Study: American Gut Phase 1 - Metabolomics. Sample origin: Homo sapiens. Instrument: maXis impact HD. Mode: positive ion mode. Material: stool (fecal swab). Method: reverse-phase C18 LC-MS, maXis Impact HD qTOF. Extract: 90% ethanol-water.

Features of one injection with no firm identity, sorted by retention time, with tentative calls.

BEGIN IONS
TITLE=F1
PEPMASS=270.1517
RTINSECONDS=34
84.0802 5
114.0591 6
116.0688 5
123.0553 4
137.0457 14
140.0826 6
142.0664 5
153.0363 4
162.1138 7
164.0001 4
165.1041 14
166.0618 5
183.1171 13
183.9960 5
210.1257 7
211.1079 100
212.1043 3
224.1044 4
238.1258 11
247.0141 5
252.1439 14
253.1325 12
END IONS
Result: Precursor loses CH4O to 238.1258. Small ions: 84.0802 C5H10N+. No formula scored well. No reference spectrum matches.

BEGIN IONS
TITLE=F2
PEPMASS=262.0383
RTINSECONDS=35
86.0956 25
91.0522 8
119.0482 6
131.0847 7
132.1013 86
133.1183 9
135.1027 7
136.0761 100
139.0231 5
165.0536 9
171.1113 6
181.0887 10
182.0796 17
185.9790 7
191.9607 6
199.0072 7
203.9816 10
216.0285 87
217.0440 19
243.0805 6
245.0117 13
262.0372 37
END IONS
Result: Precursor loses NH3 to 245.0117. Assigned ions: 245.0117 C9H9O6S+, 182.0796 C9H12NO3+, 165.0536 C9H9O3+, 136.0761 C8H10NO+. Likely formula C9H11NO6S ([M+H]+, ion C9H12NO6S+).

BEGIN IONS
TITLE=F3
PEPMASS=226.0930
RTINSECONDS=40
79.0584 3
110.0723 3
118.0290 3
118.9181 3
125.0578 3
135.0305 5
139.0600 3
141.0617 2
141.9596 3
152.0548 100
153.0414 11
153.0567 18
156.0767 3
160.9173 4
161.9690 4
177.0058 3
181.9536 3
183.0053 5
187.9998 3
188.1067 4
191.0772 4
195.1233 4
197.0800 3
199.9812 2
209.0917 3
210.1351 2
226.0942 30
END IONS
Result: Ion formula C8H12N5O3+; adduct and structure open. This scan alone may not settle the call. Much of the strong signal is not assigned to this ion.

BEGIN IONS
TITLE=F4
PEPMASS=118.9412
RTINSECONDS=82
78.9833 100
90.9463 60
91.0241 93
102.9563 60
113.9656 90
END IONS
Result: Likely inorganic or metal-containing ion.

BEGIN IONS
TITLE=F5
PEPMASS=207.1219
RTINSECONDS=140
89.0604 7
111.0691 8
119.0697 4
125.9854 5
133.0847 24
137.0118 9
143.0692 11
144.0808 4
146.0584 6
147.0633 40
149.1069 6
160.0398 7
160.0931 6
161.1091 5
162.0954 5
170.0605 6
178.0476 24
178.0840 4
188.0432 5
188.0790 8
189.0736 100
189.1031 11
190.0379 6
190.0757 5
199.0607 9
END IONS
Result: Small ions: 149.1069 C9H13N2+, 89.0604 C4H9O2+. No formula scored well. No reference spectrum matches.

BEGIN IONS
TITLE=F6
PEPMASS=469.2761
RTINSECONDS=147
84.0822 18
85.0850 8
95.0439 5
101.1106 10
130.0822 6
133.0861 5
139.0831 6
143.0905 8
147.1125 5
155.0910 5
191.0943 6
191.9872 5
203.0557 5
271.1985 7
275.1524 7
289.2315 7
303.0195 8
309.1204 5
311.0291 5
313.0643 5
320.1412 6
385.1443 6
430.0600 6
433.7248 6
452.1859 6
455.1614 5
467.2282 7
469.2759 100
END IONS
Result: Small ions: 133.0861 C6H13O3+. Often a marker: 133.0861 (polyethylene glycol unit); isomers are possible. No formula scored well. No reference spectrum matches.

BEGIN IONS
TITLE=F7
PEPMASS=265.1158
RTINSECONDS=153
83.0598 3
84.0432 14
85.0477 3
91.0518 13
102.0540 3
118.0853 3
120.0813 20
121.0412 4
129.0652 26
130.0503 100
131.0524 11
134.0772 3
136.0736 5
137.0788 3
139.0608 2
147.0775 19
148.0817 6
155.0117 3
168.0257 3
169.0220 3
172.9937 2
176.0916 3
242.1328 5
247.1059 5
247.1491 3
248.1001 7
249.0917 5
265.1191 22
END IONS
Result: Tentative composition C11H18N2NaO4+. This ion alone may not settle the call.

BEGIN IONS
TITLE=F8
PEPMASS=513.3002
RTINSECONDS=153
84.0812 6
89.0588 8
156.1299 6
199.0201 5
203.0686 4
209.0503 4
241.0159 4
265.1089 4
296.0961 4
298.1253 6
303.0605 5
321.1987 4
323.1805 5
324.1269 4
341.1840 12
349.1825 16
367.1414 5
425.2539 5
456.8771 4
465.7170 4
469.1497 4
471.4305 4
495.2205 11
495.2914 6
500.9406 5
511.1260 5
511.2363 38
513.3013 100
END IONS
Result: Small ions: 89.0588 C4H9O2+, 84.0812 C5H10N+. Often a marker: 89.0588 (polyethylene glycol unit), 84.0812 (lysine or pipecolate immonium); isomers are possible. No formula scored well. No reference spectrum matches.

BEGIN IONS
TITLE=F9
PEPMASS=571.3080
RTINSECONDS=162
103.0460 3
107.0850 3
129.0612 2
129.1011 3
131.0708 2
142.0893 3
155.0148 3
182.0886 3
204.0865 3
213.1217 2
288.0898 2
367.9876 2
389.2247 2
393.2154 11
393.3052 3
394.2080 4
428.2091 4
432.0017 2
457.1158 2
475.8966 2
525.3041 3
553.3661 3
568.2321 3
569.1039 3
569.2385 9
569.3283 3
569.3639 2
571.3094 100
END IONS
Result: Small ions: 131.0708 C6H11O3+, 107.0850 C8H11+. No formula scored well. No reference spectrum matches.

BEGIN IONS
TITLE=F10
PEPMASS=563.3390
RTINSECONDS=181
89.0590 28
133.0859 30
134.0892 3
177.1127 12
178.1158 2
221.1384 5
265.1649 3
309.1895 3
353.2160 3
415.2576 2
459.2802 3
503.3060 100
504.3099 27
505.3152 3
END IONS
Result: Small ions: 133.0859 C6H13O3+, 89.0590 C4H9O2+. Often a marker: 133.0859 (polyethylene glycol unit), 89.0590 (polyethylene glycol unit); isomers are possible. No formula scored well. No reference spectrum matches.

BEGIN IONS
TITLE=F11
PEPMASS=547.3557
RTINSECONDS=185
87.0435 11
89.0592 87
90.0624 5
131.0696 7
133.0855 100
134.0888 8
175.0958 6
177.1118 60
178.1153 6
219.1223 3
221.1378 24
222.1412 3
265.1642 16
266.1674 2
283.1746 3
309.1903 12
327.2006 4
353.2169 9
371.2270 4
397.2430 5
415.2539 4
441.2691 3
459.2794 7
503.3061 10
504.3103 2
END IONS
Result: Small ions: 89.0592 C4H9O2+, 87.0435 C4H7O2+. Often a marker: 89.0592 (polyethylene glycol unit); isomers are possible. No formula scored well. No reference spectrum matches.

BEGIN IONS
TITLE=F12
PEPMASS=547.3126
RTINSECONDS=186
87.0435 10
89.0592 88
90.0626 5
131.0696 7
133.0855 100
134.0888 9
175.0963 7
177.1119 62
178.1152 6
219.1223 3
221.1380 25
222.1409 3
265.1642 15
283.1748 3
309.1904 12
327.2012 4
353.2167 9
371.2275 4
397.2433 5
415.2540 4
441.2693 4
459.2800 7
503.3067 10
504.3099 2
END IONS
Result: Small ions: 89.0592 C4H9O2+, 87.0435 C4H7O2+. Often a marker: 89.0592 (polyethylene glycol unit); isomers are possible. No formula scored well. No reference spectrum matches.

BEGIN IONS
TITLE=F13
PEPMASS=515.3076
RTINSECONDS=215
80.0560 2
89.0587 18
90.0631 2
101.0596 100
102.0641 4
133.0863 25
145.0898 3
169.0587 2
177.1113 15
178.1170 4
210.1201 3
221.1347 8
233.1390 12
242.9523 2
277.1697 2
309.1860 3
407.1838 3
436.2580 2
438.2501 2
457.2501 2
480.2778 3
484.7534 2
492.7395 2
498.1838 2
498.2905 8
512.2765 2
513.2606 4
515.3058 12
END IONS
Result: Tentative composition C23H47O12+. This ion alone may not settle the call.

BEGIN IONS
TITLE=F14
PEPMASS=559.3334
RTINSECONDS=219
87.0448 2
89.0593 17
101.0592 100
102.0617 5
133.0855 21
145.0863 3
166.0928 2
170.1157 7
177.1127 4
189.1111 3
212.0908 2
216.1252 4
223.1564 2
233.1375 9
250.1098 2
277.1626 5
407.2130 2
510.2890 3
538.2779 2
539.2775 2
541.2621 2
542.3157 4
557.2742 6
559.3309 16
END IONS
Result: Tentative composition C25H51O13+.

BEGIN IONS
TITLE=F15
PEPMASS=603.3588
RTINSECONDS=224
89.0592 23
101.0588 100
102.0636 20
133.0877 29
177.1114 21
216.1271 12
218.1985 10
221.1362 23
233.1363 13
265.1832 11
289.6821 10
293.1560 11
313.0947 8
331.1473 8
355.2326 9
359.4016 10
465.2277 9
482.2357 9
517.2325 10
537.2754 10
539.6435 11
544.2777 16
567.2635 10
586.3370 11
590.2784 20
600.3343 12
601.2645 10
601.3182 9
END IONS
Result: Main product ions: 177.1114 C8H17O4+, 101.0588 C5H9O2+, 89.0592 C4H9O2+. Tentative composition C27H55O14+.

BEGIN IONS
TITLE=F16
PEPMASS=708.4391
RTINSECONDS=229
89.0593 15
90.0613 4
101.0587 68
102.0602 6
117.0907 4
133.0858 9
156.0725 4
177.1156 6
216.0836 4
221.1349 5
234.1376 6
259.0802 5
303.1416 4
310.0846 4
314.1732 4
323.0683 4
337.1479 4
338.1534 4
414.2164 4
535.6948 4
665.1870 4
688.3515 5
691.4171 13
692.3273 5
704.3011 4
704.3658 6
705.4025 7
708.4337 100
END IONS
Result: Small ions: 133.0858 C6H13O3+, 89.0593 C4H9O2+. Often a marker: 89.0593 (polyethylene glycol unit); isomers are possible. No formula scored well. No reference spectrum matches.

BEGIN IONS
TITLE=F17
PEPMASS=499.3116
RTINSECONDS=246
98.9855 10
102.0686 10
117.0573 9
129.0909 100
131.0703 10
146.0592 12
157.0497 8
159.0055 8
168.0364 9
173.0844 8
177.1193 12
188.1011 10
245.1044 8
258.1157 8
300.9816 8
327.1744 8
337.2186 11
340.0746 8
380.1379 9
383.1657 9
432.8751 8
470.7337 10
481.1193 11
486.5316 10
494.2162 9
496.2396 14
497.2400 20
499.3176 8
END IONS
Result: Small ions: 131.0703 C6H11O3+, 129.0909 C7H13O2+. No formula scored well. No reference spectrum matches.

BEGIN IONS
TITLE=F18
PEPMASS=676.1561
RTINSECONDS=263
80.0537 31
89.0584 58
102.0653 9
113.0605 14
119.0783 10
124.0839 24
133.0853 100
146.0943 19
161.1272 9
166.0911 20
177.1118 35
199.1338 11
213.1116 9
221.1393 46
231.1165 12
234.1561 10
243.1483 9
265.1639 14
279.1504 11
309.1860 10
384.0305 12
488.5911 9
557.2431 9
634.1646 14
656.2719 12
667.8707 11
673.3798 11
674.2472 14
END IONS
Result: Small ions: 102.0653 C3H8N3O+. No formula scored well. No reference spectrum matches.

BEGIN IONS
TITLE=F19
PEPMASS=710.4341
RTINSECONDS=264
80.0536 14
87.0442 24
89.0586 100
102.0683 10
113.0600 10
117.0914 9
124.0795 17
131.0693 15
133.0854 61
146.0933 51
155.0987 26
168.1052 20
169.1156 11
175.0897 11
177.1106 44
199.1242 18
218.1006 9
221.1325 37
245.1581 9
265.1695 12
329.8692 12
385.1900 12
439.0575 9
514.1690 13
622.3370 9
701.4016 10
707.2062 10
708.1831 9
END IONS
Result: Small ions: 113.0600 C6H9O2+, 89.0586 C4H9O2+, 87.0442 C4H7O2+. Often a marker: 89.0586 (polyethylene glycol unit); isomers are possible. No formula scored well. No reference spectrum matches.
